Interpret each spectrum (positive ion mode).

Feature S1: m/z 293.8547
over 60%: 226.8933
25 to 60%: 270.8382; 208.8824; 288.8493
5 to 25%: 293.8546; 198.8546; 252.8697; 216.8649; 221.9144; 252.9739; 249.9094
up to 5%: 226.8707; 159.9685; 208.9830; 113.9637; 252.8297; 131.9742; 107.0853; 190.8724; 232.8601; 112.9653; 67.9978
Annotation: Reads as inorganic or metal-containing ion. (p = 0.80). Observed at 0.4 min.

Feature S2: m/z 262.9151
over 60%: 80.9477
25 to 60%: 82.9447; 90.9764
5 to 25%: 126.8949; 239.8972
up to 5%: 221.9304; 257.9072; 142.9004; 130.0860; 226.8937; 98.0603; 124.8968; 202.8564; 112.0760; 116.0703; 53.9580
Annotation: Reads as inorganic or metal-containing ion. (p = 0.80). Observed at 0.6 min.

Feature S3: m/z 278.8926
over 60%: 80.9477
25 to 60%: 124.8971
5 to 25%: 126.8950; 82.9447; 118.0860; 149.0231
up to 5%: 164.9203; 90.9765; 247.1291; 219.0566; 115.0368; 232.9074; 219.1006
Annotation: Reads as inorganic or metal-containing ion. (p = 0.80). Observed at 0.6 min.

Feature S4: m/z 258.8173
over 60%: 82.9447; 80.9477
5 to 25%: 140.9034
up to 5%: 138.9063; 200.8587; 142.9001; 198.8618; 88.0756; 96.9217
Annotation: Reads as inorganic or metal-containing ion. (p = 0.80). Observed at 0.6 min.

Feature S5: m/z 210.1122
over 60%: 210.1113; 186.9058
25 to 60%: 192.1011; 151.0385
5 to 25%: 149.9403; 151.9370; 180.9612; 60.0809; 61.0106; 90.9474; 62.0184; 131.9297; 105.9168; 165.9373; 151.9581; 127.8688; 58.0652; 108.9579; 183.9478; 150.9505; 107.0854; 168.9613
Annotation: Mass differences fit H2O to 192.1011, C3H9N to 151.0385. Composition C11H16NO3+; not identified further. Observed at 0.7 min.

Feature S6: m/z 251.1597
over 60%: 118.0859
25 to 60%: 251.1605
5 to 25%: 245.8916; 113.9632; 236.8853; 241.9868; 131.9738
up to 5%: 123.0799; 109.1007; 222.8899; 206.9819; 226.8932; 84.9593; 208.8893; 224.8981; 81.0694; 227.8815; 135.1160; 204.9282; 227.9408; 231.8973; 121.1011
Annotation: Likely formula C10H19NO5 ([M+NH4]+, ion C10H23N2O5+). This scan alone may not settle the call. (p = 0.83). Observed at 0.7 min.

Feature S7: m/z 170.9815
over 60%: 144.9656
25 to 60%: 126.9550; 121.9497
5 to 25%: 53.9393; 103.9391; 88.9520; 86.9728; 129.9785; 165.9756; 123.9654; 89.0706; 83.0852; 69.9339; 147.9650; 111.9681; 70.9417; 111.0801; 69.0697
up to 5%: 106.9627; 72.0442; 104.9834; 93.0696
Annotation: Reads as inorganic or metal-containing ion. (p = 0.80). Observed at 0.7 min.

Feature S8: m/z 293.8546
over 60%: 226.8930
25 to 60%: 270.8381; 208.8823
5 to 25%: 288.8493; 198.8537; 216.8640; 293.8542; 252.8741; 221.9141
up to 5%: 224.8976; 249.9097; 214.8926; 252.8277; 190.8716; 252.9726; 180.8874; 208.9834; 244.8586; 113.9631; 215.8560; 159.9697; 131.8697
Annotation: Reads as inorganic or metal-containing ion. (p = 0.80). Observed at 0.8 min.

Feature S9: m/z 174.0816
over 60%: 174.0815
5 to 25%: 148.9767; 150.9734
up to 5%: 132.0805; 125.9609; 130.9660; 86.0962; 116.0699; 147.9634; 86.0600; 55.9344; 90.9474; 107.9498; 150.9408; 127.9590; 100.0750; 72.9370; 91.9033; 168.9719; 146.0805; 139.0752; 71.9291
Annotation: Unknown. Observed at 1.0 min.

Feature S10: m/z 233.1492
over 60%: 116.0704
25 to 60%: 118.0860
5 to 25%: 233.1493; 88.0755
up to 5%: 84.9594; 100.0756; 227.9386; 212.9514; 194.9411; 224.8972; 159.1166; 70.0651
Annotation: Likely formula C10H20N2O4 ([M+H]+, ion C10H21N2O4+). (p = 0.73). Observed at 1.1 min.
Ranked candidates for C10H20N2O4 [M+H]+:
2-[bis(2-hydroxyethyl)amino]-1-morpholin-4-ylethanone, O=C(CN(CCO)CCO)N1CCOCC1 (0.09)
OCCN1CCOC1C1OCCN1CCO (0.05)
none of these (0.86)

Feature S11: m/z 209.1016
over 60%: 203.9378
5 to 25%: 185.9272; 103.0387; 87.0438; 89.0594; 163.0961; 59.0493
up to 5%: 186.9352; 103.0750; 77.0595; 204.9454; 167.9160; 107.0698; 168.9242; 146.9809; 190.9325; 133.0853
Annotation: Best ion formula, uncertain: C8H17O6+. This spectrum alone may not be enough to confirm it. Much of the strong signal is not assigned to this ion. Observed at 2.0 min.

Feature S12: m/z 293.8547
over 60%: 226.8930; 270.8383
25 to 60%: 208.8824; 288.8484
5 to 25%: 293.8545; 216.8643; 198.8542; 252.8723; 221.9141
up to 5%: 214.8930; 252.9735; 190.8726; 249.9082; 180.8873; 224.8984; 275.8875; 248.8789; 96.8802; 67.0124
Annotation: Reads as inorganic or metal-containing ion. (p = 0.80). Observed at 2.2 min.

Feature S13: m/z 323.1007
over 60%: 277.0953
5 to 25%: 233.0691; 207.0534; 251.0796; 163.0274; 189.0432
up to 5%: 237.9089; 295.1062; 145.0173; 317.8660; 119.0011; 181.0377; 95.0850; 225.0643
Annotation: Reads as metal adduct ion. (p = 0.51). Observed at 2.6 min.

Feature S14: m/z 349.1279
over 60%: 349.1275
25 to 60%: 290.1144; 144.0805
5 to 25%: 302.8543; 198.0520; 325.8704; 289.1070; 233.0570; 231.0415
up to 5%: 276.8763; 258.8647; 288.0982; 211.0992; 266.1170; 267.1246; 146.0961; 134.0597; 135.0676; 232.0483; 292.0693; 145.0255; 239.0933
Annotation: Mass differences fit C2H4O2 to 289.1070. Observed at 3.5 min.

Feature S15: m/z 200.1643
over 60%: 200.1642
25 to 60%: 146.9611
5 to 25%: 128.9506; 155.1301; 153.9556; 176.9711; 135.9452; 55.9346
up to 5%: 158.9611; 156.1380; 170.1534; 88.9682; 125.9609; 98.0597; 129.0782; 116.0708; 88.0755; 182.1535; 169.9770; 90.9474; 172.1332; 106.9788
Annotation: Mass differences fit CH2O to 170.1534. Best ion formula, uncertain: C11H22NO2+. This spectrum alone may not be enough to confirm it. Observed at 3.6 min.

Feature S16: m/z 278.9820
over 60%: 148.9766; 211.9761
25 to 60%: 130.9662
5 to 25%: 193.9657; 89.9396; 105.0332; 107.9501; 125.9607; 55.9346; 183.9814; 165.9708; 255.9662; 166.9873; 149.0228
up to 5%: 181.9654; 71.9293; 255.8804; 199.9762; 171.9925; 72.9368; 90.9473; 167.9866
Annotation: Reads as inorganic or metal-containing ion. (p = 0.80). Observed at 3.6 min.

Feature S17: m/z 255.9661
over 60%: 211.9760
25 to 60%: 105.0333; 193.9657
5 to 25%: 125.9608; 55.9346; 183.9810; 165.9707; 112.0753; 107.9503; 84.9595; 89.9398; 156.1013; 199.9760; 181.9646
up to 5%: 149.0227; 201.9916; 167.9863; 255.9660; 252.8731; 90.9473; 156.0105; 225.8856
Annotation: Reads as inorganic or metal-containing ion. (p = 0.65). Observed at 3.6 min.

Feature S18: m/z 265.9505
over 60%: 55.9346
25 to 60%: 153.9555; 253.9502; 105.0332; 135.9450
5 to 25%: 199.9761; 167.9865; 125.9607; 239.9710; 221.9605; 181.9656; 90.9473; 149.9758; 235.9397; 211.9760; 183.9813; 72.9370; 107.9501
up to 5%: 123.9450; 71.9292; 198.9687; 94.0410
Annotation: Reads as inorganic or metal-containing ion. (p = 0.65). Observed at 3.6 min.

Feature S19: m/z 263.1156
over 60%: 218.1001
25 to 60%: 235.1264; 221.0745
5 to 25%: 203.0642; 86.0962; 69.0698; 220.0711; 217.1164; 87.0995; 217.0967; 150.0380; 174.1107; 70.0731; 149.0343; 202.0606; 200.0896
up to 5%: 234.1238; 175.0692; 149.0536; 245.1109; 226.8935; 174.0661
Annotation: No confident match or formula. Observed at 4.2 min.

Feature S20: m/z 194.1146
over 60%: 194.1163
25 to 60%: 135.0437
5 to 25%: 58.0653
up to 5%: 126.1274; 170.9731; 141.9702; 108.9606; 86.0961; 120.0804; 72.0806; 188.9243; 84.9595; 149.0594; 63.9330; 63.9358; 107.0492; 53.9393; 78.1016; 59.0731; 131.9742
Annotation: Likely formula C11H15NO2 ([M+H]+, ion C11H16NO2+). (p = 0.84). Observed at 4.6 min.
Ranked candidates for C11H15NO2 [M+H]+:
Butyl 4-aminobenzoate, CCCCOC(=O)c1ccc(N)cc1 (0.26)
none of these (0.74)

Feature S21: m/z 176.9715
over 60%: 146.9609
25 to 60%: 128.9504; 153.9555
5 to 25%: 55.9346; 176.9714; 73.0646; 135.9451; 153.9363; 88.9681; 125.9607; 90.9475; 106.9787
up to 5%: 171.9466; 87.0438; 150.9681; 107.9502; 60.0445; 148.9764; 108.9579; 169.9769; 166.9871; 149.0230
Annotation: Reads as inorganic or metal-containing ion. (p = 0.80). Observed at 4.9 min.

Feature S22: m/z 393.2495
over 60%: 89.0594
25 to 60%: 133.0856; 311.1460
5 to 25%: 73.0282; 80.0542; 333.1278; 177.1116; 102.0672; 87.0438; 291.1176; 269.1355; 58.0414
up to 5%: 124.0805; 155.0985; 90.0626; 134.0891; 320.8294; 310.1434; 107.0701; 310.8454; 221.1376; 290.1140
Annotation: No annotation. Observed at 5.1 min.

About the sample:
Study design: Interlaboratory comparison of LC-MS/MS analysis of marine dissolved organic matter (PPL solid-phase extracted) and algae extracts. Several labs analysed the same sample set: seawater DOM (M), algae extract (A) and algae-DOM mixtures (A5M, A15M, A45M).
Sample: run type: blank; method: laboratory 16
Study: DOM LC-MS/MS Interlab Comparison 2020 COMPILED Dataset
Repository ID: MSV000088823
